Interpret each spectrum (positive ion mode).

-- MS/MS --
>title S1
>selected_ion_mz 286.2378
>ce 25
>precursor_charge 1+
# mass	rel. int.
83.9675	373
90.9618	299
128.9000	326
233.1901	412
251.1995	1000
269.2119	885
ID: The ion is C16H32NO3+. This scan alone may not settle the call. RT 0.1 min.

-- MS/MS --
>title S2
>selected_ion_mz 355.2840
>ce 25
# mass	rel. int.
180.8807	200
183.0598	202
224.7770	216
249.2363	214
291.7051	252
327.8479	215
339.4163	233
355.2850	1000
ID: Tentative composition C21H39O4+. This scan alone may not settle the call. Some main peaks are unassigned, so the spectrum may be mixed. RT 0.1 min.

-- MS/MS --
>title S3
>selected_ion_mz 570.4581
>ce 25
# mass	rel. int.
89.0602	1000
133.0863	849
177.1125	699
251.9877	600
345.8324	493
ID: Tentative composition C29H64NO9+. Confidence 0.64. RT 0.1 min.
Fragment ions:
89.0602 C4H9O2+
133.0863 C6H13O3+
177.1125 C8H17O4+

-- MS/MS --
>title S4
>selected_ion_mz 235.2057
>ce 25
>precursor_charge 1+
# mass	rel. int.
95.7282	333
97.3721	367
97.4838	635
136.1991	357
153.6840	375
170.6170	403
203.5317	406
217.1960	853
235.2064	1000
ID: The ion is C16H27O+. This scan alone may not settle the call. Some main peaks are unassigned, so the spectrum may be mixed. RT 0.1 min.

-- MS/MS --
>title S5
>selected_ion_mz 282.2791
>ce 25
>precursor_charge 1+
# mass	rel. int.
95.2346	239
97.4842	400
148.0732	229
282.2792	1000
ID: The ion is C18H36NO+. This scan alone may not settle the call. RT 0.1 min.

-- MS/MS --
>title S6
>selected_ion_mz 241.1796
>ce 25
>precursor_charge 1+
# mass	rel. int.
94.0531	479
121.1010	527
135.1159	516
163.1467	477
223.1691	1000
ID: The ion is C14H25O3+. This scan alone may not settle the call. The spectrum may be mixed. RT 0.1 min.

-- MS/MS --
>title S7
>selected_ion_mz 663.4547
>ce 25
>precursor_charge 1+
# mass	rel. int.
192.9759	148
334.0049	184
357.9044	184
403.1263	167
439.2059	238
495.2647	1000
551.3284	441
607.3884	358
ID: The ion is C42H64O4P+. This scan alone may not settle the call. RT 0.2 min.

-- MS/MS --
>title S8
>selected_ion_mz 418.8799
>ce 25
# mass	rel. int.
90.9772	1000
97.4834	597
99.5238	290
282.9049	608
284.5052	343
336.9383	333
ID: Likely inorganic or metal-containing ion. This scan alone may not settle the call. Confidence 0.78. RT 0.2 min.

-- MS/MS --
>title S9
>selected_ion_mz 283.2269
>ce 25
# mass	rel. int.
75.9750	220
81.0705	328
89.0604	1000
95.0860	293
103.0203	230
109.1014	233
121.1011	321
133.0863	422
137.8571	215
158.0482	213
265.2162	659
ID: Likely formula C17H30O3 ([M+H]+, ion C17H31O3+). Confidence 0.76. The spectrum may be mixed. RT 0.2 min.
Fragment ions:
81.0705 C6H9+
95.0860 C7H11+
109.1014 C8H13+
121.1011 C9H13+

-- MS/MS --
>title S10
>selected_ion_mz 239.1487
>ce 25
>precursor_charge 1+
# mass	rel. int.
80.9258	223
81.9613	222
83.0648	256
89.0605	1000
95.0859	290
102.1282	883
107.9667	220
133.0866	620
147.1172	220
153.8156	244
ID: [M+H]+ of C10H22O6, probably pentaethylene glycol, OCCOCCOCCOCCOCCO. The spectrum may be mixed. RT 0.2 min.

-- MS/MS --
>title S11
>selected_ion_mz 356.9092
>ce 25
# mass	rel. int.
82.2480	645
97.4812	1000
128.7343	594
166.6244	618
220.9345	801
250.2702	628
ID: Likely inorganic or metal-containing ion. This scan alone may not settle the call. Confidence 0.78. RT 0.2 min.

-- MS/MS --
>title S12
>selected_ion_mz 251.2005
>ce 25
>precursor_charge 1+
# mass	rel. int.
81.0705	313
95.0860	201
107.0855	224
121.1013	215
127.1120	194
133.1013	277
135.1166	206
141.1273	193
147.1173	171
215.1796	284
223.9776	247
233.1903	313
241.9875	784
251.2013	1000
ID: The ion is C16H27O2+. Confidence 0.91. RT 0.2 min.
Fragment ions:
81.0705 C6H9+
95.0860 C7H11+
107.0855 C8H11+
121.1013 C9H13+
127.1120 C8H15O+
133.1013 C10H13+
135.1166 C10H15+
141.1273 C9H17O+
147.1173 C11H15+
233.1903 C16H25O+
251.2013 C16H27O2+ (precursor)

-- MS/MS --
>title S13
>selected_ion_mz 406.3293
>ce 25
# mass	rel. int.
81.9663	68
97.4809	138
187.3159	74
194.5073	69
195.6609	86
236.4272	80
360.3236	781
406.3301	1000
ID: Tentative composition C23H45NNaO3+. This scan alone may not settle the call. RT 0.2 min.

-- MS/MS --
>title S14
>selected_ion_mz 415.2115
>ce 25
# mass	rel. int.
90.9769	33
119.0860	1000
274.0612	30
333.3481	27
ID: Tentative composition C24H31O6+. Confidence 0.52. RT 0.2 min.
Structure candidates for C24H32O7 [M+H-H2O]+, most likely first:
Schizandrin, COc1cc2c(c(OC)c1OC)-c1c(cc(OC)c(OC)c1OC)CC(C)(O)C(C)C2 (0.30)
other (0.70)
Fragment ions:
119.0860 C9H11+

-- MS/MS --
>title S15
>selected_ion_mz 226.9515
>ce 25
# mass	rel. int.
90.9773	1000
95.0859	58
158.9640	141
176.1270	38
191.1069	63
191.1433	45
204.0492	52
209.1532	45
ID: Probably not a sample metabolite as such: salt cluster ion, C3HO4F3Na3+. Confidence 0.97. RT 0.2 min.

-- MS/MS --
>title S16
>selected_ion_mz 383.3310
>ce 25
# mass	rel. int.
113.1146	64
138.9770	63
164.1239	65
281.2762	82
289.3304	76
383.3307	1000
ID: Tentative composition C27H43O+. This scan alone may not settle the call. RT 0.2 min.

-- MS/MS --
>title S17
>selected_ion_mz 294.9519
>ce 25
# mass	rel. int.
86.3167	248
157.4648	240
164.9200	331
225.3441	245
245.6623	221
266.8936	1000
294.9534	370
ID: Likely inorganic or metal-containing ion. This scan alone may not settle the call. Confidence 0.78. The spectrum may be mixed. RT 0.2 min.

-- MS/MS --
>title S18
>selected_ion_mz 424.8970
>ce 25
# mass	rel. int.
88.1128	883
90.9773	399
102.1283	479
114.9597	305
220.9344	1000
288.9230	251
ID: Likely inorganic or metal-containing ion. Confidence 0.80. The spectrum may be mixed. RT 0.2 min.

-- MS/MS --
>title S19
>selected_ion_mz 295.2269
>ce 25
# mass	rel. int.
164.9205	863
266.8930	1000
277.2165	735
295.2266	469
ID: Tentative composition C18H31O3+. This scan alone may not settle the call. Some main peaks are unassigned, so the spectrum may be mixed. The spectrum may be mixed. RT 0.2 min.

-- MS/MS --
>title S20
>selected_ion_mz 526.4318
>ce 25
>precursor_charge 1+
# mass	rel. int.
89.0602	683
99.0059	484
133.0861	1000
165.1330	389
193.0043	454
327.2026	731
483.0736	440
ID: Tentative composition C27H60NO8+. Confidence 0.55. RT 0.2 min.
Structure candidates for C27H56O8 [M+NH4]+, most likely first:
CCCCCCCCCCCCCOCCOCCOCCOCCOCCOCCOCCO (0.14)
other (0.86)
Fragment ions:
327.2026 C14H31O8+

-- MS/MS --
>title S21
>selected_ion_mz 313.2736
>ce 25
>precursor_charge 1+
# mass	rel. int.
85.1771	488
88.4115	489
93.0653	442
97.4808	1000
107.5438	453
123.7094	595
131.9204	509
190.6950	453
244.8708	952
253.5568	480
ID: Tentative composition C19H37O3+. This scan alone may not settle the call. Some main peaks are unassigned, so the spectrum may be mixed. The spectrum may be mixed. RT 0.2 min.

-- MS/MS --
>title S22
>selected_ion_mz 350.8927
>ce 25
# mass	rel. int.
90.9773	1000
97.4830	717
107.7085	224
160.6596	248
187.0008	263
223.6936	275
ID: Likely inorganic or metal-containing ion. This scan alone may not settle the call. Confidence 0.78. RT 0.2 min.

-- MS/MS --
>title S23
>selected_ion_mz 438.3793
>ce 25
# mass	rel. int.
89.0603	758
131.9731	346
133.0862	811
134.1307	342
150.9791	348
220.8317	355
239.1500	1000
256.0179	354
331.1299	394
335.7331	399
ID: Tentative composition C23H52NO6+. Confidence 0.59. RT 0.3 min.
Structure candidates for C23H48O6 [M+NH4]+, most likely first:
2-[2-[2-[2-(2-tridecoxyethoxy)ethoxy]ethoxy]ethoxy]ethanol, CCCCCCCCCCCCCOCCOCCOCCOCCOCCO (0.11)
other (0.89)
Fragment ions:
239.1500 C10H23O6+

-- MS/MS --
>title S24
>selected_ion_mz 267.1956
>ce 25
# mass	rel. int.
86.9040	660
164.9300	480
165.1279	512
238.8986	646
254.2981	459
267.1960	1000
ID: Tentative composition C16H27O3+. This scan alone may not settle the call. The spectrum may be mixed. RT 0.3 min.

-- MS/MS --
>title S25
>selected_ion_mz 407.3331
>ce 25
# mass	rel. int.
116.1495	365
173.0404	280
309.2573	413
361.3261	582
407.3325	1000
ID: Tentative composition C23H45NNaO3+. What was isolated is the M+1 isotope of that ion. RT 0.3 min.

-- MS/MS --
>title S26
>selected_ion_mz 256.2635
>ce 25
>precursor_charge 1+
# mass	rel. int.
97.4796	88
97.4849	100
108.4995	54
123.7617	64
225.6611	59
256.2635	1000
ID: Tentative composition C16H34NO+. This scan alone may not settle the call. RT 0.3 min.

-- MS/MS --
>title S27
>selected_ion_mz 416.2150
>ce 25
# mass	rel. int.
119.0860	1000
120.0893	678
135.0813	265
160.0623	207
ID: Tentative composition C24H31O6+. What was isolated is the M+1 isotope of that ion. Confidence 0.90. RT 0.3 min.

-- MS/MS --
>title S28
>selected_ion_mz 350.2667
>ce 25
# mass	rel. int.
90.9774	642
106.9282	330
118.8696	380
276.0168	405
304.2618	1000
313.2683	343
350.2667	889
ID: Tentative composition C19H37NNaO3+. This scan alone may not settle the call. Some main peaks are unassigned, so the spectrum may be mixed. RT 0.3 min.

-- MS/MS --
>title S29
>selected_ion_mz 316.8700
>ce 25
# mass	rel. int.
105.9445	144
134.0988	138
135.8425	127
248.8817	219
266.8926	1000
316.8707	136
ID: Likely inorganic or metal-containing ion. Confidence 0.65. RT 0.3 min.

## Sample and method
Source: Homo sapiens
MS platform: Thermo Q Exactive Orbitrap
Run details: a blank or control run
Method: positive ion mode
Genotype: control shRNA (shNC)
Medium: DMEM with 10% fetal bovine serum
Extract: methanol-chloroform lipid extraction
Strain: RCC4
Material: renal cancer cells
Data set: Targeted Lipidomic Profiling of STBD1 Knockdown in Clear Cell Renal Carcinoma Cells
